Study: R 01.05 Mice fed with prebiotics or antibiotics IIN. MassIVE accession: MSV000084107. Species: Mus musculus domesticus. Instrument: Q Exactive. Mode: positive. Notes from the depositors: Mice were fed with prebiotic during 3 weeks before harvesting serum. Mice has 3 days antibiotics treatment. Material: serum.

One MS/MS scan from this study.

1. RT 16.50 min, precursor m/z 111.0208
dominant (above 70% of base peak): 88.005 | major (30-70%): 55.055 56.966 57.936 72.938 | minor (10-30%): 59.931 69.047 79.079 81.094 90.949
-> Best ion formula, uncertain: C2H8O3P+. A better scan would help confirm this. Much of the strong signal is not assigned to this ion.
